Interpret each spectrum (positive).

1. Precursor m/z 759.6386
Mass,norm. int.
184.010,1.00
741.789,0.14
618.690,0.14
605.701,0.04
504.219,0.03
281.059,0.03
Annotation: Best ion formula, uncertain: C43H88N2O6P+. A better scan would help confirm this. Retention time: 3499 s.

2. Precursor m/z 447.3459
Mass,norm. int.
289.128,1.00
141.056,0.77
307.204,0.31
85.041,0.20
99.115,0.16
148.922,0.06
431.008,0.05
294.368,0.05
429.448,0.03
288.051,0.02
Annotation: Best ion formula, uncertain: C28H47O4+. A better scan would help confirm this. Much of the strong signal is not assigned to this ion. Retention time: 3506 s.

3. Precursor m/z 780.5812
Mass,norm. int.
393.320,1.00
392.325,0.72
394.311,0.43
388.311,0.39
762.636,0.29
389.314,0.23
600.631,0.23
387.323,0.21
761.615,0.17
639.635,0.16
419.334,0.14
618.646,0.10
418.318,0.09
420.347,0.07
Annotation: Best ion formula, uncertain: C45H81NO7P+. The selected precursor is its M+2 isotope peak. Retention time: 3508 s.

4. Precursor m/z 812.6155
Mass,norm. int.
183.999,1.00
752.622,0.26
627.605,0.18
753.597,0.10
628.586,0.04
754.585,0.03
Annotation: Best ion formula, uncertain: C46H87NO8P+. A better scan would help confirm this. Retention time: 3509 s.

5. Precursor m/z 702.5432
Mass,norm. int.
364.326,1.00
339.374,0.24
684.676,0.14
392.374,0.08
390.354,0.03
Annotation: Best ion formula, uncertain: C39H77NO7P+. Class: Glycerophospholipids. A better scan would help confirm this. Retention time: 3517 s.

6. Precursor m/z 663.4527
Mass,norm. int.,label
495.266,1.00,C30H40O4P+
551.329,0.80,C34H48O4P+
607.392,0.23,C38H56O4P+ (C4H8 lost)
439.203,0.13,C26H32O4P+
663.453,0.02,C42H64O4P+ precursor
Annotation: Likely Tris(2,4-di-tert-butylphenyl)phosphate, CC(C)(C)c1ccc(OP(=O)(Oc2ccc(C(C)(C)C)cc2C(C)(C)C)Oc2ccc(C(C)(C)C)cc2C(C)(C)C)c(C(C)(C)C)c1 or a close isomer (C42H63O4P, [M+H]+). Retention time: 3519 s.
Ranked candidates for C42H63O4P [M+H]+: Tris(2,4-di-tert-butylphenyl)phosphate, CC(C)(C)c1ccc(OP(=O)(Oc2ccc(C(C)(C)C)cc2C(C)(C)C)Oc2ccc(C(C)(C)C)cc2C(C)(C)C)c(C(C)(C)C)c1 (40%); tris(3,5-ditert-butylphenyl) phosphate, CC(C)(C)c1cc(OP(=O)(Oc2cc(C(C)(C)C)cc(C(C)(C)C)c2)Oc2cc(C(C)(C)C)cc(C(C)(C)C)c2)cc(C(C)(C)C)c1 (4%); not listed (56%)

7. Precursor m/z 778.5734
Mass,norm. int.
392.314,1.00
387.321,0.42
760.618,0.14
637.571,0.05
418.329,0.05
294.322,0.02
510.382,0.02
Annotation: The ion is C45H81NO7P+. A better scan would help confirm this. Retention time: 3523 s.

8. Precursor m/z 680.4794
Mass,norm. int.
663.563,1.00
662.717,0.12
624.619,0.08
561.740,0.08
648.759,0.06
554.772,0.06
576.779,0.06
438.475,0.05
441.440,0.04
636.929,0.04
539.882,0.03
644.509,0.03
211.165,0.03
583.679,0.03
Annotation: Best ion formula, uncertain: C42H67NO4P+. This ion alone may not settle the call. Much of the strong signal is not assigned to this ion. Retention time: 3523 s.

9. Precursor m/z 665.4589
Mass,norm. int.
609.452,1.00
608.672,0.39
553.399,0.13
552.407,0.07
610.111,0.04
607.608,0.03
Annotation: Best ion formula, uncertain: C42H64O4P+. The selected precursor is its M+2 isotope peak. Retention time: 3524 s.

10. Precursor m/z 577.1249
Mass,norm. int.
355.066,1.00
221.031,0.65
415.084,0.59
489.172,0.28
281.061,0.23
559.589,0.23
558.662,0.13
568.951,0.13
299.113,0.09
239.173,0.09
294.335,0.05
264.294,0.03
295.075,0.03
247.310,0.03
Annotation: Likely siloxane background ion. A better scan would help confirm this. Retention time: 3524 s.

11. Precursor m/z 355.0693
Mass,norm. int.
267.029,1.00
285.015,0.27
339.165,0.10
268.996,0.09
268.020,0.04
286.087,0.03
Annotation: Likely inorganic or metal-containing ion. A better scan would help confirm this. Retention time: 3528 s.

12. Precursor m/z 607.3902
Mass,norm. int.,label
495.266,1.00,C30H40O4P+
551.329,0.26,C34H48O4P+ (C4H8 lost)
439.204,0.24,C26H32O4P+
383.141,0.02,
607.392,0.02,C38H56O4P+ precursor
Annotation: Ion C38H56O4P+, likely [M+H]+ of C38H55O4P; structure open. Class: Organic phosphoric acids and derivatives. Retention time: 3529 s.
Ranked candidates for C38H55O4P [M+H]+: CC(C)(C)c1ccc(OP(=O)(Oc2ccc(C(C)(C)C)cc2C(C)(C)C)Oc2ccc(C(C)(C)C)cc2C(C)(C)C)cc1 (in silico) (16%); (2-tert-butylphenyl) bis(2,4-ditert-butylphenyl) phosphate, CC(C)(C)c1ccc(OP(=O)(Oc2ccccc2C(C)(C)C)Oc2ccc(C(C)(C)C)cc2C(C)(C)C)c(C(C)(C)C)c1 (4%); not listed (80%)

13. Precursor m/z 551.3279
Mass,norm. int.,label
495.266,1.00,C30H40O4P+ (C4H8 lost)
439.204,0.63,C26H32O4P+
383.141,0.16,C22H24O4P+
551.330,0.05,C34H48O4P+ precursor
296.295,0.04,
282.280,0.04,
Annotation: Tentatively bis(2,4-ditert-butylphenyl) phenyl phosphate, CC(C)(C)c1ccc(OP(=O)(Oc2ccccc2)Oc2ccc(C(C)(C)C)cc2C(C)(C)C)c(C(C)(C)C)c1 (C34H47O4P, [M+H]+). Class: Organic phosphoric acids and derivatives. Retention time: 3530 s.
Ranked candidates for C34H47O4P [M+H]+: bis(2,4-ditert-butylphenyl) phenyl phosphate, CC(C)(C)c1ccc(OP(=O)(Oc2ccccc2)Oc2ccc(C(C)(C)C)cc2C(C)(C)C)c(C(C)(C)C)c1 (54%); not listed (46%)

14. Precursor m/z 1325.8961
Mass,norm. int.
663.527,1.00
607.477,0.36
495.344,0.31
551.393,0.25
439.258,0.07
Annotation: Best ion formula, uncertain: C84H127O8P2+. This ion alone may not settle the call. Much of the strong signal is not assigned to this ion. Retention time: 3535 s.

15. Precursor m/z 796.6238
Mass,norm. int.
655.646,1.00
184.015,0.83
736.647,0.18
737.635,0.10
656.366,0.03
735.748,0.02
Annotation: Best ion formula, uncertain: C46H87NO7P+. A better scan would help confirm this. Retention time: 3538 s.

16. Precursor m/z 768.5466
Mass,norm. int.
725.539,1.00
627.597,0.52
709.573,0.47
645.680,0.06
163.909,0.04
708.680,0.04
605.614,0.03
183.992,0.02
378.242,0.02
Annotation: The ion is C41H80NNaO8P+. A better scan would help confirm this. Retention time: 3547 s.

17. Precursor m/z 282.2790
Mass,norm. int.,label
282.279,1.00,C18H36NO+ precursor
265.253,0.25,C18H33O+ (NH3 lost)
247.242,0.24,C18H31+ (H2O + NH3 lost)
97.101,0.07,C7H13+
135.117,0.06,C10H15+
149.133,0.05,C11H17+
111.117,0.05,C8H15+
114.091,0.05,C6H12NO+
128.107,0.04,C7H14NO+
95.085,0.04,C7H11+
142.123,0.04,C8H16NO+
109.101,0.03,C8H13+
163.148,0.03,
121.101,0.03,C9H13+
Annotation: A weak lead: FA 18:1 amide, C18H35NO, [M+H]+. Retention time: 3548 s.

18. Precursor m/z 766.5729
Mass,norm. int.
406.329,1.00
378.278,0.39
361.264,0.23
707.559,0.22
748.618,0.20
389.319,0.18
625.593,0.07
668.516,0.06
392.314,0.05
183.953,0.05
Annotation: Best ion formula, uncertain: C44H81NO7P+. A better scan would help confirm this. Retention time: 3552 s.

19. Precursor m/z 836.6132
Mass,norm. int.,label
653.547,1.00,
146.982,0.95,C2H5NaO4P+
631.566,0.56,
184.073,0.49,
777.540,0.29,C43H79NaO8P+ (C3H9N lost)
836.615,0.11,C46H88NNaO8P+ precursor
467.253,0.06,C23H41NaO6P+
293.284,0.03,
265.253,0.03,
495.285,0.02,
Annotation: Ion C46H88NNaO8P+, likely [M+Na]+ of C46H88NO8P; structure open. Class: Glycerophospholipids. A better scan would help confirm this. Retention time: 3553 s.

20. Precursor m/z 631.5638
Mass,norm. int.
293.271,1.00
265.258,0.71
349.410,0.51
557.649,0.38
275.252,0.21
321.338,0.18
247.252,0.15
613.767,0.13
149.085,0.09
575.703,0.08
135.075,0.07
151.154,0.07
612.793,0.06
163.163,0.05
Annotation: The ion is C41H75O4+. A better scan would help confirm this. Retention time: 3556 s.

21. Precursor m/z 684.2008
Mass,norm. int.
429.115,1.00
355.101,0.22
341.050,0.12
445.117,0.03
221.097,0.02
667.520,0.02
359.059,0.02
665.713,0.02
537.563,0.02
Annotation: Likely siloxane background ion. A better scan would help confirm this. Retention time: 3559 s.

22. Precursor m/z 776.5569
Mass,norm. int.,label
184.073,1.00,C5H15NO4P+
733.514,0.42,C43H74O7P+ (C2H5N lost)
164.008,0.22,
635.537,0.15,
120.966,0.09,
776.550,0.09,C45H79NO7P+ precursor
613.556,0.07,C41H73O3+
465.238,0.07,
385.274,0.07,C25H37O3+
307.300,0.05,C21H39O+
185.077,0.05,
145.998,0.03,
186.078,0.03,
Annotation: Best ion formula, uncertain: C45H79NO7P+. A better scan would help confirm this. Retention time: 3575 s.

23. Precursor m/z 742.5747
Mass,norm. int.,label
339.289,1.00,C21H39O3+
353.305,0.64,C22H41O3+
184.073,0.52,C5H15NO4P+
337.274,0.16,C21H37O3+
404.292,0.15,C21H43NO4P+
146.982,0.13,
683.497,0.12,
537.525,0.11,C35H69O3+
325.274,0.11,C20H37O3+
306.315,0.10,C21H40N+
390.277,0.09,C20H41NO4P+
95.085,0.09,C7H11+
97.101,0.08,C7H13+
367.321,0.08,C23H43O3+
Annotation: Best ion formula, uncertain: C42H81NO7P+. Retention time: 3581 s.

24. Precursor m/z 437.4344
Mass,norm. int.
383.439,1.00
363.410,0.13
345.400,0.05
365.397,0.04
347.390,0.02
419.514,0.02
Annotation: Best ion formula, uncertain: C29H57O2+. This ion alone may not settle the call. Much of the strong signal is not assigned to this ion. Retention time: 3591 s.

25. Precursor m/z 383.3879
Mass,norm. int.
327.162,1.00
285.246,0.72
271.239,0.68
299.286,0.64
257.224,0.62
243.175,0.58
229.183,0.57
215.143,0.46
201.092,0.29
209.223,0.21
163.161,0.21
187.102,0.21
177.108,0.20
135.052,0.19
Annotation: Best ion formula, uncertain: C25H51O2+. A better scan would help confirm this. Much of the strong signal is not assigned to this ion. Retention time: 3593 s.

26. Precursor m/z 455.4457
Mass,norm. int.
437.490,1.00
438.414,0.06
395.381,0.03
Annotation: Best ion formula, uncertain: C29H59O3+. A better scan would help confirm this. Much of the strong signal is not assigned to this ion. Retention time: 3594 s.

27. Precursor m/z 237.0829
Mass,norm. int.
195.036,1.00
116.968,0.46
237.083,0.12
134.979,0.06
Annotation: Probably not a sample metabolite as such: calcium adduct ion, CaC8H21O3S+. Retention time: 3594 s.

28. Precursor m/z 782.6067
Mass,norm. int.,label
723.531,1.00,C42H76O7P+ (C3H9N lost)
184.074,0.89,C5H15NO4P+
390.309,0.89,
146.982,0.77,
599.496,0.64,
391.312,0.57,
389.305,0.48,C25H41O3+
577.573,0.23,C42H73+
577.499,0.19,
641.592,0.18,
393.296,0.15,
392.293,0.11,C20H43NO4P+
418.340,0.09,
394.299,0.08,
Annotation: Best ion formula, uncertain: C45H85NO7P+. A better scan would help confirm this. Retention time: 3612 s.

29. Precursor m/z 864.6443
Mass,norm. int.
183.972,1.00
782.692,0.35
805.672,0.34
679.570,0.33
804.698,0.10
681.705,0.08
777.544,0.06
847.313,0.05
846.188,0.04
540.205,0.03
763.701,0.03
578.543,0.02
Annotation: Best ion formula, uncertain: C50H91NO8P+. A better scan would help confirm this. Much of the strong signal is not assigned to this ion. Retention time: 3617 s.

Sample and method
Sample origin: Homo sapiens
Mass spectrometer: LTQ Orbitrap Velos
Sample: treatment: MERS-CoV expressing RFP infection; time: 3 hours; material: Calu-3 2B4 cells; method: lipidomics, positive mode
Title: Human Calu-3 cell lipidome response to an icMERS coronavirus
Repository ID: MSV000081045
